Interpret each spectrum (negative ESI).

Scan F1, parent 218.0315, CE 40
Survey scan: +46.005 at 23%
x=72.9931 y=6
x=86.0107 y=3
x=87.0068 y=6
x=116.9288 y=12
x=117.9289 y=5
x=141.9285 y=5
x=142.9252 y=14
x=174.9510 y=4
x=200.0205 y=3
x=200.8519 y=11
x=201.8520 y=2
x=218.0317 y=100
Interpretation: Likely inorganic or metal-containing ion. (p = 0.80). Observed at 923 s.

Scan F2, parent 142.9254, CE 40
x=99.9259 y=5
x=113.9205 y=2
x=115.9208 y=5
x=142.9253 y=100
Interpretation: Best ion formula, uncertain: C3BrN2-. This scan alone may not settle the call. Observed at 922 s.

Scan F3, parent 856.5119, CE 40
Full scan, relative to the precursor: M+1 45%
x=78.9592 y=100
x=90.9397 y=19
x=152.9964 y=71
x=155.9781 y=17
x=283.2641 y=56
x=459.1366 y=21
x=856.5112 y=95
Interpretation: A weak lead: PS 40:6, C46H78NO10P, [M+Na-2H]-. This ion alone may not settle the call. (p = 0.55). Observed at 921 s.
Fragment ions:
856.5112 C46H76NNaO10P- precursor
283.2641 C18H35O2-
78.9592 O3P-

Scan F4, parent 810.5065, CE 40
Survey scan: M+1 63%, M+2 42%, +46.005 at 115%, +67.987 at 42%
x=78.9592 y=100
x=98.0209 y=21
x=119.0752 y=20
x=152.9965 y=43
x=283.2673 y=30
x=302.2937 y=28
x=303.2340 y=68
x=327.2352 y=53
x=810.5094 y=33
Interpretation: Likely the lipid PE 42:10 (C47H74NO8P, [M-H]-). This scan alone may not settle the call. (p = 0.74). Observed at 926 s.
Fragment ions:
810.5094 C47H73NO8P- precursor
303.2340 C20H31O2-
152.9965 C3H6O5P-
119.0752 C8H9N-•
78.9592 O3P-

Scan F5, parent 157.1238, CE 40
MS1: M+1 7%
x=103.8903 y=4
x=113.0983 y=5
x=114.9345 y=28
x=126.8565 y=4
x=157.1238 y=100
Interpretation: Likely formula C9H18O2 ([M-H]-, ion C9H17O2-). Observed at 924 s.

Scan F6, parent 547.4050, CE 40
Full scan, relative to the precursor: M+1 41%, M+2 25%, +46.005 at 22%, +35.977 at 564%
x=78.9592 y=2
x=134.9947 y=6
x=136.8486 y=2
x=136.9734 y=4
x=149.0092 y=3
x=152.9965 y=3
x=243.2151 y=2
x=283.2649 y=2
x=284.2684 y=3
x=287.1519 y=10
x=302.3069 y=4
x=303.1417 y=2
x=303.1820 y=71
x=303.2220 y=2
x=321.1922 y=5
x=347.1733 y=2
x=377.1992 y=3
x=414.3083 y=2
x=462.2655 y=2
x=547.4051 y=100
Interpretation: Tentative formulas, best first: C30H59O6S-, score 0.17. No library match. Observed at 920 s.

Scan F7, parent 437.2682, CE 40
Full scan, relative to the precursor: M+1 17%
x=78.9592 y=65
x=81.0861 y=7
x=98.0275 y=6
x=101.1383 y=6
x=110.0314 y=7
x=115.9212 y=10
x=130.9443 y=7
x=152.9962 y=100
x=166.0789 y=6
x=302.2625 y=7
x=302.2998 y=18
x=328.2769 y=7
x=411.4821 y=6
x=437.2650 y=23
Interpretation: A weak lead: LPA 18:0, C21H43O7P, [M-H]-. This scan alone may not settle the call. (p = 0.61). Observed at 925 s.
Fragment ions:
437.2650 C21H42O7P- precursor
152.9962 C3H6O5P-
78.9592 O3P-

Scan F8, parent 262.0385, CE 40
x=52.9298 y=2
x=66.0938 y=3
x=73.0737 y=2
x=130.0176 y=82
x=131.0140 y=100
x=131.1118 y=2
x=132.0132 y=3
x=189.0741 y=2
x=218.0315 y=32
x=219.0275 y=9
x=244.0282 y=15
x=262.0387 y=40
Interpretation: Likely metal adduct ion. (p = 0.60). Observed at 921 s.

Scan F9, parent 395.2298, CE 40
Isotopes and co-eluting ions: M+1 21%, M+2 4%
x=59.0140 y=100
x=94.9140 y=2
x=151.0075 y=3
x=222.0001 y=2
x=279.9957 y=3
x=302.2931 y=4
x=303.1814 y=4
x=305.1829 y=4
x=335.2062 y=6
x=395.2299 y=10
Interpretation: Best ion formula, uncertain: C18H35O9-. This ion alone may not settle the call. (p = 0.75). Observed at 923 s.
Fragment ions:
395.2299 C18H35O9- precursor
59.0140 C2H3O2-

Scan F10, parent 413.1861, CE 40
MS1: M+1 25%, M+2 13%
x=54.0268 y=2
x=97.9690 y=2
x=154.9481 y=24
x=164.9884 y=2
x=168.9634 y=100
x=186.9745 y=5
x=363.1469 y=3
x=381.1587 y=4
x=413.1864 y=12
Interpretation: Tentative formulas, best first: C17H33O9S-, score 0.13. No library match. Observed at 922 s.

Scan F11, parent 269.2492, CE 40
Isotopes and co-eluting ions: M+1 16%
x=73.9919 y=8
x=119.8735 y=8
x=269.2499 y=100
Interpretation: Best ion formula, uncertain: C17H33O2-. This scan alone may not settle the call. Observed at 923 s.

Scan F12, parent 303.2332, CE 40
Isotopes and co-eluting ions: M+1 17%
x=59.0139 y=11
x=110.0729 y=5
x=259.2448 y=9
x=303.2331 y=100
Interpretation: Best ion formula, uncertain: C20H31O2-. Possibly formed in the source. (p = 0.88). Observed at 927 s.
Fragment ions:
303.2331 C20H31O2- precursor
259.2448 C19H31-
59.0139 C2H3O2-

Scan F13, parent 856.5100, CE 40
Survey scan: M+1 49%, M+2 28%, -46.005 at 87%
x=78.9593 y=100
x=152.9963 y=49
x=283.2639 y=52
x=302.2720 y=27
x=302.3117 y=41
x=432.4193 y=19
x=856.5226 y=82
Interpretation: Best ion formula, uncertain: C46H76NNaO10P-. This ion alone may not settle the call. (p = 0.52). Observed at 926 s.
Fragment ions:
856.5226 C46H76NNaO10P- precursor
432.4193 C27H55NNaO-
78.9593 O3P-

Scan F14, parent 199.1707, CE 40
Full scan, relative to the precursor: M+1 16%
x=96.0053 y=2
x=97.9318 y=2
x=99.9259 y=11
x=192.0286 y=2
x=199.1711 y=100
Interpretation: Ion formula C12H23O2-; adduct and structure open. Observed at 922 s.

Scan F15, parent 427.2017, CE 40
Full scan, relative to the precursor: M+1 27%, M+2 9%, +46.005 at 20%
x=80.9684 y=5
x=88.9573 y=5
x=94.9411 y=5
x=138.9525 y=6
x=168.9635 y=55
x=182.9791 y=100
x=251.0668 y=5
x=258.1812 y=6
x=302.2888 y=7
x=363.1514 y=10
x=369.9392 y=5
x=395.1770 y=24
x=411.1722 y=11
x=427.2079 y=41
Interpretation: Tentative formulas, best first: C18H35O9S-, score 0.13. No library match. Observed at 924 s.

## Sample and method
Species: Mus musculus
Acquired on: Thermo Q Exactive HF hybrid Orbitrap
Genotype: wild type
Strain: FVB129 (wild-type control for FMR1)
Material: anterior cingulate cortex
Sample metadata: treatment: WT; chromatography: Reversed phase; Thermo Hypersil GOLD aQ (100 x 2.1mm,1.9um)
Data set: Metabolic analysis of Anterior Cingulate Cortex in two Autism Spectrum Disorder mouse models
